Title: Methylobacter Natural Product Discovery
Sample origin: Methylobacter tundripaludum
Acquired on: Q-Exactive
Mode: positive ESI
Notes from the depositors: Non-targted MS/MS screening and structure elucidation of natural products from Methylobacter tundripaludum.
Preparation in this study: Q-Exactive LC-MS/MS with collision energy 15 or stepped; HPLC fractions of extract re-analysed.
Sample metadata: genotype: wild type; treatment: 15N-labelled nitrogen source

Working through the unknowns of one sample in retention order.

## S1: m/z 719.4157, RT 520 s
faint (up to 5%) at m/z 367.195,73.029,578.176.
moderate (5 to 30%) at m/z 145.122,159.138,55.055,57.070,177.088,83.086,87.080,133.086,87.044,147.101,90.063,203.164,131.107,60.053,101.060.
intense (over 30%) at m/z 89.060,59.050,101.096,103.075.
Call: By mass alone: 89.060 C4H9O2+, 87.080 C5H11O+, 87.044 C4H7O2+, 83.086 C6H11+, 59.050 C3H7O+, 57.070 C4H9+, 55.055 C4H7+. Candidate ion formulas, none certain: C43H59O9+ 0.45.

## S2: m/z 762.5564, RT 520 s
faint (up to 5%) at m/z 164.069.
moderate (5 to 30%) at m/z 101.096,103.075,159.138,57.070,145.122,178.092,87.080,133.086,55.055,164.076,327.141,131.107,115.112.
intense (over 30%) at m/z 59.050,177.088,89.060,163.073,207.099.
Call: Best ion formula, uncertain: C37H80NO14+. Likely class: Organooxygen compounds. This scan alone may not settle the call. (p = 0.78).
Peaks:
- m/z 159.138 C9H19O2+
- m/z 145.122 C8H17O2+
- m/z 133.086 C6H13O3+
- m/z 131.107 C7H15O2+
- m/z 115.112 C7H15O+
- m/z 103.075 C5H11O2+
- m/z 101.096 C6H13O+
- m/z 89.060 C4H9O2+
- m/z 87.080 C5H11O+
- m/z 59.050 C3H7O+
- m/z 57.070 C4H9+
- m/z 55.055 C4H7+

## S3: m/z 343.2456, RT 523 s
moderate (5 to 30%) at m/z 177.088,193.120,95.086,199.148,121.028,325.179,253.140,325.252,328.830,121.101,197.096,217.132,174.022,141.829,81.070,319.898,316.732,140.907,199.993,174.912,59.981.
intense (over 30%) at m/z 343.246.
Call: By mass alone: 121.101 C9H13+, 95.086 C7H11+, 81.070 C6H9+.

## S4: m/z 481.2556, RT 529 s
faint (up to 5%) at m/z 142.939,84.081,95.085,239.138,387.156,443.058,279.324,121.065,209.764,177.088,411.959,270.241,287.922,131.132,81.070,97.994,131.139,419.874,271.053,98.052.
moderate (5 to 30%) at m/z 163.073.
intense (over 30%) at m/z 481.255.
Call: By mass alone: 121.065 C8H9O+, 95.085 C7H11+, 84.081 C5H10N+, 81.070 C6H9+.

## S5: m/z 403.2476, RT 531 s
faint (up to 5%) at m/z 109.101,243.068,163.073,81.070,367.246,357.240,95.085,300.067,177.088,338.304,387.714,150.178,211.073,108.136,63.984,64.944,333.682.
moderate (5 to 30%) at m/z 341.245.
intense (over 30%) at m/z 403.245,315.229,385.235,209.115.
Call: By mass alone: 109.101 C8H13+, 95.085 C7H11+, 81.070 C6H9+.

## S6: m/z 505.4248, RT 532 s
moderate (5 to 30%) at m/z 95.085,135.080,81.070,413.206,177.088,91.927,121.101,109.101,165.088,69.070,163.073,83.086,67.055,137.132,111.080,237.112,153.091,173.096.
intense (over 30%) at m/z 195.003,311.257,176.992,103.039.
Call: The ion is C32H57O4+. This scan alone may not settle the call.

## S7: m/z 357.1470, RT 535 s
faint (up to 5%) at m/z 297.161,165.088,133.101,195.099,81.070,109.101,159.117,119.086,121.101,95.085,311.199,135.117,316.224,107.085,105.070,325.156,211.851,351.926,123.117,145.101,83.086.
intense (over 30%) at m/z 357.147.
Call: By mass alone: 159.117 C12H15+, 145.101 C11H13+, 135.117 C10H15+, 133.101 C10H13+, 123.117 C9H15+, 121.101 C9H13+, 119.086 C9H11+, 109.101 C8H13+, 107.085 C8H11+, 105.070 C8H9+, 95.085 C7H11+, 83.086 C6H11+, 81.070 C6H9+.

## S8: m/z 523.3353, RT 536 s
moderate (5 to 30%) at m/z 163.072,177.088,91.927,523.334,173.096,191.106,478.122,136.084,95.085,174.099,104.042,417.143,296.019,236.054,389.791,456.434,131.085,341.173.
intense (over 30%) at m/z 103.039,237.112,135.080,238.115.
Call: By mass alone: 131.085 C10H11+, 103.039 C4H7O3+, 95.085 C7H11+.

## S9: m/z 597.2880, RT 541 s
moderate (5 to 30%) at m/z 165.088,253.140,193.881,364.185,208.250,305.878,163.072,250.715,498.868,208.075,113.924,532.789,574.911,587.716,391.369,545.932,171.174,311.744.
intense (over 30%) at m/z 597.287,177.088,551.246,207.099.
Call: Losses from the precursor: C2H6O to 551.246. Candidate ion formulas, none certain: C28H46NaO12+ 0.13.

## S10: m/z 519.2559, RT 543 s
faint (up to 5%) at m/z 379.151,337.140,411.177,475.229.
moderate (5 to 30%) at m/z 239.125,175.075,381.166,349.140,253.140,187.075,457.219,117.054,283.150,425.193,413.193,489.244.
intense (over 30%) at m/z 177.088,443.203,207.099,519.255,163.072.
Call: By mass alone: 117.054 C5H9O3+.

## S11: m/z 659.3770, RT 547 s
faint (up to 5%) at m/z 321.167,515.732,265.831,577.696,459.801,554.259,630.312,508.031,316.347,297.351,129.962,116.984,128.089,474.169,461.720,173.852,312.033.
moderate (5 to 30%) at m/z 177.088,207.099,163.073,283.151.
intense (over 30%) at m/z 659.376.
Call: Candidate ion formulas, none certain: C35H56NaO10+ 0.11.

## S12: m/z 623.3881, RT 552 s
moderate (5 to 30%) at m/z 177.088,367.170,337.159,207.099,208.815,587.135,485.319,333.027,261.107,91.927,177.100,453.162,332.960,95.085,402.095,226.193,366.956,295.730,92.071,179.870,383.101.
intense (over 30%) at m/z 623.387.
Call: By mass alone: 95.085 C7H11+, 92.071 C3H10NO2+.

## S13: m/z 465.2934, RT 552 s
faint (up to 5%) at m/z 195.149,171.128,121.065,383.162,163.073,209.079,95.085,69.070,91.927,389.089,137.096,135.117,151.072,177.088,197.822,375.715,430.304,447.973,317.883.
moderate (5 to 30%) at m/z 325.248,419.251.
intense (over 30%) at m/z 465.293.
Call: Losses from the precursor: C2H6O to 419.251. By mass alone: 135.117 C10H15+, 95.085 C7H11+, 69.070 C5H9+.

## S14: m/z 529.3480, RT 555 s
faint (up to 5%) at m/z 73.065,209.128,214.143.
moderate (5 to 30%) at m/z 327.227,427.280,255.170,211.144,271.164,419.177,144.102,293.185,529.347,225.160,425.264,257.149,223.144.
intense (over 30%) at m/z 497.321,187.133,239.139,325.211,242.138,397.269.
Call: Best ion formula, uncertain: C27H49N2O8+. (p = 0.65).
Peaks:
- m/z 529.347 C27H49N2O8+ precursor
- m/z 497.321 C26H45N2O7+ (CH4O lost)
- m/z 427.280 C22H39N2O6+
- m/z 425.264 C22H37N2O6+
- m/z 397.269 C21H37N2O5+
- m/z 327.227 C17H31N2O4+
- m/z 325.211 C17H29N2O4+
- m/z 293.185 C16H25N2O3+
- m/z 271.164 C13H23N2O4+
- m/z 257.149 C12H21N2O4+
- m/z 255.170 C13H23N2O3+
- m/z 242.138 C12H20NO4+
- m/z 239.139 C12H19N2O3+
- m/z 225.160 C12H21N2O2+
- m/z 223.144 C12H19N2O2+
- m/z 214.143 C11H20NO3+
- m/z 211.144 C11H19N2O2+
- m/z 209.128 C11H17N2O2+
- m/z 187.133 C10H19O3+
- m/z 144.102 C7H14NO2+
- m/z 73.065 C4H9O+

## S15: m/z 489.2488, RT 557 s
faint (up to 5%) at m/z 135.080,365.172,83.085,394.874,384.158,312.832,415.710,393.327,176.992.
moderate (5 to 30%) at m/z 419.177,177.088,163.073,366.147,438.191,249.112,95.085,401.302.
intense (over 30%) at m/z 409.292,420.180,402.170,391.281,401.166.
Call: Best ion formula, uncertain: C22H42NaO8S+. (p = 0.51).
Peaks:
- m/z 409.292 C22H42NaO5+ (SO3 lost)
- m/z 391.281 C22H40NaO4+ (H2O4S lost)
- m/z 249.112 C14H17O4+
- m/z 163.073 C8H12NaO2+
- m/z 135.080 C9H11O+
- m/z 95.085 C7H11+
- m/z 83.085 C6H11+

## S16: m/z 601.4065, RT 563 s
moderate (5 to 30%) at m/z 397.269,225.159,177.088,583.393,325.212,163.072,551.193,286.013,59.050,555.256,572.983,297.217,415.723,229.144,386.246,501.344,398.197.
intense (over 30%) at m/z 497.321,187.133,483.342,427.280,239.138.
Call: Candidate ion formulas, none certain: C31H57N2O9+ 0.67. Top candidate: [M+H]+ of C31H56N2O9. Under C31H57N2O9+: main product ions: 583.393 C31H55N2O8+, 501.344 C27H49O8+, 497.321 C26H45N2O7+, 483.342 C26H47N2O6+, 427.280 C22H39N2O6+, 397.269 C21H37N2O5+, 325.212 C17H29N2O4+, 297.217 C16H29N2O3+, 239.138 C12H19N2O3+, 229.144 C12H21O4+, 225.159 C12H21N2O2+, 187.133 C10H19O3+, 59.050 C3H7O+.

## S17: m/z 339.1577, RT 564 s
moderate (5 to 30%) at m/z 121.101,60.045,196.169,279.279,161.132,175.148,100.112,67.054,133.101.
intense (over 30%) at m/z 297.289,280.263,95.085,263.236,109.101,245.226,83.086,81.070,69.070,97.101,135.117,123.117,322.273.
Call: By mass alone: 161.132 C12H17+, 135.117 C10H15+, 133.101 C10H13+, 123.117 C9H15+, 121.101 C9H13+, 109.101 C8H13+, 100.112 C6H14N+, 97.101 C7H13+, 95.085 C7H11+, 83.086 C6H11+, 81.070 C6H9+, 69.070 C5H9+, 67.054 C5H7+, 60.045 C2H6NO+.

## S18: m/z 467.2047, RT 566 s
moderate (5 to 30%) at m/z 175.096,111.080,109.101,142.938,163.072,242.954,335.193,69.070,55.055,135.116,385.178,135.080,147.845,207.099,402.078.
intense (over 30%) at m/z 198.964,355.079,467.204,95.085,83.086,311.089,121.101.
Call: By mass alone: 135.116 C10H15+, 121.101 C9H13+, 109.101 C8H13+, 95.085 C7H11+, 83.086 C6H11+, 69.070 C5H9+, 55.055 C4H7+.

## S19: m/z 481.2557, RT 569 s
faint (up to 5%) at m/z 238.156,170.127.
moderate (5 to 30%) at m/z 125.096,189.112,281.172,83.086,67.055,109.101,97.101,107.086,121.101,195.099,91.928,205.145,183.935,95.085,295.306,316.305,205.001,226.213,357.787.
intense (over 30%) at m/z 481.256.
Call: By mass alone: 121.101 C9H13+, 109.101 C8H13+, 107.086 C8H11+, 97.101 C7H13+, 95.085 C7H11+, 83.086 C6H11+, 67.055 C5H7+.

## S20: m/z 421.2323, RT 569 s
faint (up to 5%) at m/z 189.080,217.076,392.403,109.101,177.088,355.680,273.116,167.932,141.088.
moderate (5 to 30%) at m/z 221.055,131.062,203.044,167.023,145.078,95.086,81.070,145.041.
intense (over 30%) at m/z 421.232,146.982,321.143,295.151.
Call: Tentatively Tri(butoxyethyl)phosphate, CCCCOCCOP(=O)(OCCOCCCC)OCCOCCCC (C18H39O7P, [M+Na]+). Likely class: Organic phosphoric acids and derivatives. (p = 0.61).
Peaks:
- m/z 421.232 C18H39NaO7P+ precursor
- m/z 321.143 C12H27NaO6P+
- m/z 221.055 C6H15NaO5P+
- m/z 203.044 C6H13NaO4P+
- m/z 146.982 C2H5NaO4P+
- m/z 141.088 C6H14NaO2+
- m/z 109.101 C8H13+
- m/z 95.086 C7H11+
- m/z 81.070 C6H9+
Ranked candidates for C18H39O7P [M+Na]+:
- Tri(butoxyethyl)phosphate, CCCCOCCOP(=O)(OCCOCCCC)OCCOCCCC 0.61
- tris[2-(2-methylpropoxy)ethyl] phosphate, CC(C)COCCOP(=O)(OCCOCC(C)C)OCCOCC(C)C 0.09
- tris(6-hydroxyhexyl) phosphate, O=P(OCCCCCCO)(OCCCCCCO)OCCCCCCO 0.07
- not listed 0.23

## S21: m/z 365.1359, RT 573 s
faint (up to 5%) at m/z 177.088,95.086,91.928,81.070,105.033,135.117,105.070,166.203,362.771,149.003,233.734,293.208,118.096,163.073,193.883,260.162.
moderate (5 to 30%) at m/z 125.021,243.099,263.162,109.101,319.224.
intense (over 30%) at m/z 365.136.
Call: C20H22NaO5+; most likely C20H22O5 as [M+Na]+. No structure assigned. (p = 0.79).
Peaks:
- m/z 365.136 C20H22NaO5+ precursor
- m/z 243.099 C13H16NaO3+
- m/z 163.073 C8H12NaO2+
- m/z 135.117 C10H15+
- m/z 125.021 C4H6NaO3+
- m/z 109.101 C8H13+
- m/z 105.070 C8H9+
- m/z 105.033 C7H5O+
- m/z 95.086 C7H11+
- m/z 81.070 C6H9+

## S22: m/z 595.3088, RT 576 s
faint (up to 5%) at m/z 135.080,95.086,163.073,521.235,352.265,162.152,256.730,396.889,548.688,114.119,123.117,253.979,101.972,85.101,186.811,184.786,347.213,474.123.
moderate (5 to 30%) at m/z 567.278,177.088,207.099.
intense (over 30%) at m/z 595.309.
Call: Losses from the precursor: C2H4 to 567.278. By mass alone: 123.117 C9H15+, 95.086 C7H11+, 85.101 C6H13+.
